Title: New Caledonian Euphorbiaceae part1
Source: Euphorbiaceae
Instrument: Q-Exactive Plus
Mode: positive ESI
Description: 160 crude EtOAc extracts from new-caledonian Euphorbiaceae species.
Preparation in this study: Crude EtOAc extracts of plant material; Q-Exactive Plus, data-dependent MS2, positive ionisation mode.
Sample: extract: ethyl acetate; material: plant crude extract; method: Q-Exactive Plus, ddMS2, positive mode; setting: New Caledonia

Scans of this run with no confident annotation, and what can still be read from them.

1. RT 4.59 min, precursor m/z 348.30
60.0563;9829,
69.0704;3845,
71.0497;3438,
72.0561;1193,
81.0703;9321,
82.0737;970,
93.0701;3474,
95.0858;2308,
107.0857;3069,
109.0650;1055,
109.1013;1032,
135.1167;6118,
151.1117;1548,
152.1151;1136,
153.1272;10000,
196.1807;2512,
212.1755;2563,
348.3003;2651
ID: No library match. Formula: undetermined. Low-mass fragments fit 109.1013 C8H13+, 109.0650 C7H9O+, 107.0857 C8H11+, 95.0858 C7H11+, 93.0701 C7H9+, 81.0703 C6H9+, 71.0497 C4H7O+, 69.0704 C5H9+.

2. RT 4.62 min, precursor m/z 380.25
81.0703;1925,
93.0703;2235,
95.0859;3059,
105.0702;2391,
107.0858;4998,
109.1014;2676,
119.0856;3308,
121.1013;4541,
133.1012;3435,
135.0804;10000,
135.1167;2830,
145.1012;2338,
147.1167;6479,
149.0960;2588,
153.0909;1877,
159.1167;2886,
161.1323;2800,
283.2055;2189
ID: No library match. Formula: undetermined. Low-mass fragments fit 161.1323 C12H17+, 159.1167 C12H15+, 147.1167 C11H15+, 145.1012 C11H13+, 119.0856 C9H11+, 109.1014 C8H13+, 107.0858 C8H11+, 105.0702 C8H9+, 95.0859 C7H11+, 93.0703 C7H9+, 81.0703 C6H9+.

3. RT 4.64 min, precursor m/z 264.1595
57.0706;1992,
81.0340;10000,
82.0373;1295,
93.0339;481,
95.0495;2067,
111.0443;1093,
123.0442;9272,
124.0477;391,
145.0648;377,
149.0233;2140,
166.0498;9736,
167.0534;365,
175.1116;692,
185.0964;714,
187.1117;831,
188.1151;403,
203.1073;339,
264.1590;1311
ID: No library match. Formula: undetermined. Low-mass fragments fit 123.0442 C7H7O2+, 111.0443 C6H7O2+, 95.0495 C6H7O+, 81.0340 C5H5O+, 57.0706 C4H9+.

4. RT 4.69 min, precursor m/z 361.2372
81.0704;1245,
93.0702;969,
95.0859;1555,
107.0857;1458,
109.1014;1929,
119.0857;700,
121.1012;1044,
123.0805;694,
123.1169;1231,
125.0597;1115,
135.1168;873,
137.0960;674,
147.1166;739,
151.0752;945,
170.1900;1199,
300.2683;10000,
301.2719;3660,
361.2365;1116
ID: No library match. Formula: undetermined. Low-mass fragments fit 170.1900 C11H24N+, 147.1166 C11H15+, 119.0857 C9H11+, 109.1014 C8H13+, 107.0857 C8H11+, 95.0859 C7H11+, 93.0702 C7H9+, 81.0704 C6H9+.

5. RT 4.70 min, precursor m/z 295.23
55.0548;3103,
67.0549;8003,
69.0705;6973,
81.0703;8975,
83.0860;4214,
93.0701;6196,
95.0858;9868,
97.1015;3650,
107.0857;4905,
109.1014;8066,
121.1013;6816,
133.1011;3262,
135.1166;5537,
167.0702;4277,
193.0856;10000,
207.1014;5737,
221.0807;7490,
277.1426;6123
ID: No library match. Formula: undetermined. Low-mass fragments fit 95.0858 C7H11+, 93.0701 C7H9+, 83.0860 C6H11+, 81.0703 C6H9+, 69.0705 C5H9+, 67.0549 C5H7+, 55.0548 C4H7+.

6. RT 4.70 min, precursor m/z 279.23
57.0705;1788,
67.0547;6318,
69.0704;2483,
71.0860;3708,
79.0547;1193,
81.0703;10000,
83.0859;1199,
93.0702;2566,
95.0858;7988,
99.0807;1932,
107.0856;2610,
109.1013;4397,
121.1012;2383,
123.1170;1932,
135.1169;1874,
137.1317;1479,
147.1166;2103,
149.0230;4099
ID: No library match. Formula: undetermined. Low-mass fragments fit 147.1166 C11H15+, 109.1013 C8H13+, 107.0856 C8H11+, 99.0807 C6H11O+, 83.0859 C6H11+, 79.0547 C6H7+, 71.0860 C5H11+, 69.0704 C5H9+, 67.0547 C5H7+, 57.0705 C4H9+.

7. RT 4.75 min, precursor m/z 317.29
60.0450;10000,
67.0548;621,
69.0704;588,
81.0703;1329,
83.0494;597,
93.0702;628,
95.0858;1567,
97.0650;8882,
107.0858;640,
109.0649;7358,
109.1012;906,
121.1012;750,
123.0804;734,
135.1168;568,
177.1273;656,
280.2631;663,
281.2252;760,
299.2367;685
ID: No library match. Formula: undetermined. Low-mass fragments fit 109.1012 C8H13+, 109.0649 C7H9O+, 107.0858 C8H11+, 97.0650 C6H9O+, 95.0858 C7H11+, 93.0702 C7H9+, 83.0494 C5H7O+, 81.0703 C6H9+, 69.0704 C5H9+, 67.0548 C5H7+, 60.0450 C2H6NO+.

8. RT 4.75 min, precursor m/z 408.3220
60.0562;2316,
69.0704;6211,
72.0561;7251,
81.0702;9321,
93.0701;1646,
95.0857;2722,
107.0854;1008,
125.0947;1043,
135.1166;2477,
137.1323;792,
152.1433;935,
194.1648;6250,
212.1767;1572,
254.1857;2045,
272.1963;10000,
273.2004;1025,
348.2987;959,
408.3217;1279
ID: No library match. Formula: undetermined. Low-mass fragments fit 152.1433 C10H18N+, 137.1323 C10H17+, 107.0854 C8H11+, 95.0857 C7H11+, 93.0701 C7H9+, 81.0702 C6H9+, 69.0704 C5H9+.

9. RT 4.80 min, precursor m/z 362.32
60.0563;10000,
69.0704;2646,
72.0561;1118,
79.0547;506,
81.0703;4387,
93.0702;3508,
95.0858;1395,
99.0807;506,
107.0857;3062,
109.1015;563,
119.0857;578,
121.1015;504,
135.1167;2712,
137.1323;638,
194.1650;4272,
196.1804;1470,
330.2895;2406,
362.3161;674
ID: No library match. Formula: undetermined. Low-mass fragments fit 137.1323 C10H17+, 119.0857 C9H11+, 109.1015 C8H13+, 107.0857 C8H11+, 99.0807 C6H11O+, 95.0858 C7H11+, 93.0702 C7H9+, 81.0703 C6H9+, 79.0547 C6H7+, 69.0704 C5H9+.

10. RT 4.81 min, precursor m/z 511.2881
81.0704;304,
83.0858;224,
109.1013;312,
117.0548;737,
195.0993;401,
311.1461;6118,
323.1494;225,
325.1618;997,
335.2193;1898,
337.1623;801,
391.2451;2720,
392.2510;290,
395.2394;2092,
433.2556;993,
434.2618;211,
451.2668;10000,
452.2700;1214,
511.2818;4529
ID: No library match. Formula: undetermined. Low-mass fragments fit 117.0548 C5H9O3+.

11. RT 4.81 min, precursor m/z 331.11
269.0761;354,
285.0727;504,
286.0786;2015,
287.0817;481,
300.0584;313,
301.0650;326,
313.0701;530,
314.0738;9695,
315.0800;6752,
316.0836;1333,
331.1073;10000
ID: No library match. Formula: undetermined.

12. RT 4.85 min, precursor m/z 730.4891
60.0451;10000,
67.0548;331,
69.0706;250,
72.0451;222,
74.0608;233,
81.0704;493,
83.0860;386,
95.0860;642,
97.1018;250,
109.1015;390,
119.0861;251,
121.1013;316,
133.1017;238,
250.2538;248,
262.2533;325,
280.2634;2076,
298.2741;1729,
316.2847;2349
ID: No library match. Formula: undetermined. Low-mass fragments fit 95.0860 C7H11+, 60.0451 C2H6NO+.

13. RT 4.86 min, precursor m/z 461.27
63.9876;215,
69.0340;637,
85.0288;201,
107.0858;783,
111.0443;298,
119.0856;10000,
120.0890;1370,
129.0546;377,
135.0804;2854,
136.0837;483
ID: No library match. Formula: undetermined. Low-mass fragments fit 119.0856 C9H11+, 107.0858 C8H11+, 69.0340 C4H5O+.

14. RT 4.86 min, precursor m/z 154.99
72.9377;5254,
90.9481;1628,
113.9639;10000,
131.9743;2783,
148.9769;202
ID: Likely inorganic or metal-containing ion. Confidence 0.80.

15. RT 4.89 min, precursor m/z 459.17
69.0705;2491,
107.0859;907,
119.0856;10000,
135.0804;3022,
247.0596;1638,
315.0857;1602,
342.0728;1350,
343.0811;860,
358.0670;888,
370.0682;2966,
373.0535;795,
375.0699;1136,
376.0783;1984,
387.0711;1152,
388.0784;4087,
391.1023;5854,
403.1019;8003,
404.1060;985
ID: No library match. Formula: undetermined. Low-mass fragments fit 119.0856 C9H11+, 107.0859 C8H11+, 69.0705 C5H9+.

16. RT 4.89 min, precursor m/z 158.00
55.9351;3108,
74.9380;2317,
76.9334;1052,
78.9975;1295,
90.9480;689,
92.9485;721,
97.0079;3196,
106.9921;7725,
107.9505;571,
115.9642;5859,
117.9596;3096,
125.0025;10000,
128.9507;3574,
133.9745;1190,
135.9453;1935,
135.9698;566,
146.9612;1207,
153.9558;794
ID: Likely inorganic or metal-containing ion. Confidence 0.80.

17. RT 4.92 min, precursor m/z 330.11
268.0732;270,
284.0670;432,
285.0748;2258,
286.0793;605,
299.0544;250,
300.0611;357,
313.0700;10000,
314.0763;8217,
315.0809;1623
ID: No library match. Formula: undetermined.

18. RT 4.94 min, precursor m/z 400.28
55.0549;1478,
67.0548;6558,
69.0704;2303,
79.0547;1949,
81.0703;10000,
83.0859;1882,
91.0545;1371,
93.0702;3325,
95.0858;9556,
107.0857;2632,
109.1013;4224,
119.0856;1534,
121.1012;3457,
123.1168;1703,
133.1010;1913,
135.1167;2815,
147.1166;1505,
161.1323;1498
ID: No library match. Formula: undetermined. Low-mass fragments fit 161.1323 C12H17+, 147.1166 C11H15+, 119.0856 C9H11+, 109.1013 C8H13+, 107.0857 C8H11+, 95.0858 C7H11+, 93.0702 C7H9+, 91.0545 C7H7+, 83.0859 C6H11+, 81.0703 C6H9+, 79.0547 C6H7+, 69.0704 C5H9+, 67.0548 C5H7+, 55.0549 C4H7+.

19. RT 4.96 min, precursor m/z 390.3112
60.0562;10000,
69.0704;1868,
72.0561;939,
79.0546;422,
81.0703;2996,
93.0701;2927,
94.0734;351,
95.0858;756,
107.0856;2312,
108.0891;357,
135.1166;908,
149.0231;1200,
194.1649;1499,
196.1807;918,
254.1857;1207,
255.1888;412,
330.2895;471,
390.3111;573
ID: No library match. Formula: undetermined. Low-mass fragments fit 107.0856 C8H11+, 95.0858 C7H11+, 93.0701 C7H9+, 81.0703 C6H9+, 69.0704 C5H9+.

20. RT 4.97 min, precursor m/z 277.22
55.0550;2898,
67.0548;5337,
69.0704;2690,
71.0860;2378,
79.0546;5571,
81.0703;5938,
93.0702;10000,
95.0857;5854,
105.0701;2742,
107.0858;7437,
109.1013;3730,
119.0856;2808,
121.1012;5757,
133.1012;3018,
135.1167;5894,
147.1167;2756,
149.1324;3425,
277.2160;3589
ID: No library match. Formula: undetermined. Low-mass fragments fit 71.0860 C5H11+, 69.0704 C5H9+, 67.0548 C5H7+, 55.0550 C4H7+.

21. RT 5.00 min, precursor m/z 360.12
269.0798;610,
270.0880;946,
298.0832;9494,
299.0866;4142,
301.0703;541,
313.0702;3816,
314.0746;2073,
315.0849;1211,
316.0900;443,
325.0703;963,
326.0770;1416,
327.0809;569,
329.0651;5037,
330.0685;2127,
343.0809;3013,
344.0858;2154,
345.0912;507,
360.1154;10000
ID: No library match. Formula: undetermined.

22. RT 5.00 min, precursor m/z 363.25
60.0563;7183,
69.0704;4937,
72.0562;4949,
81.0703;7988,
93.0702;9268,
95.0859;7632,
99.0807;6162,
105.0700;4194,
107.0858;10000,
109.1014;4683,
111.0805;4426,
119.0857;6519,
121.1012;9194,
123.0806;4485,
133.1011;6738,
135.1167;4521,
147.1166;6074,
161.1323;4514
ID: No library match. Formula: undetermined. Low-mass fragments fit 161.1323 C12H17+, 147.1166 C11H15+, 123.0806 C8H11O+, 119.0857 C9H11+, 111.0805 C7H11O+, 109.1014 C8H13+, 107.0858 C8H11+, 105.0700 C8H9+, 99.0807 C6H11O+, 95.0859 C7H11+, 93.0702 C7H9+, 81.0703 C6H9+, 69.0704 C5H9+.

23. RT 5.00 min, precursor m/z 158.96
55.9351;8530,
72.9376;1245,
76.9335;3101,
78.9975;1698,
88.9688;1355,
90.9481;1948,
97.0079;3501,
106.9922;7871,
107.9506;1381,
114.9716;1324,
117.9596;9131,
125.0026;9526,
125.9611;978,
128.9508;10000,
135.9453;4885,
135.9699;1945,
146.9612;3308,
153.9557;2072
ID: Reads as calcium adduct ion (CaC4H2NO2Na+). Confidence 0.69.

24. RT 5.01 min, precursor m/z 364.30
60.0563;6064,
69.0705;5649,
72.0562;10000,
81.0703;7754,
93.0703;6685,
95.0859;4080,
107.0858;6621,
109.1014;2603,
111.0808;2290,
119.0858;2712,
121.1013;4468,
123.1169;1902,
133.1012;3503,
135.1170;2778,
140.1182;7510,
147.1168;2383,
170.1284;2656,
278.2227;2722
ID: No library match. Formula: undetermined. Low-mass fragments fit 147.1168 C11H15+, 140.1182 C7H14N3+, 119.0858 C9H11+, 111.0808 C7H11O+, 109.1014 C8H13+, 107.0858 C8H11+, 95.0859 C7H11+, 93.0703 C7H9+, 81.0703 C6H9+, 69.0705 C5H9+.

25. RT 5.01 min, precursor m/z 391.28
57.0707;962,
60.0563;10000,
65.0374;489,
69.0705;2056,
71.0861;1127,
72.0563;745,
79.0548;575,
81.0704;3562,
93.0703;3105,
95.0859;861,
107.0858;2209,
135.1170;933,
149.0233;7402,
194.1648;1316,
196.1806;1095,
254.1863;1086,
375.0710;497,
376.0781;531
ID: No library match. Formula: undetermined. Low-mass fragments fit 107.0858 C8H11+, 95.0859 C7H11+, 93.0703 C7H9+, 81.0704 C6H9+, 79.0548 C6H7+, 71.0861 C5H11+, 69.0705 C5H9+, 57.0707 C4H9+.
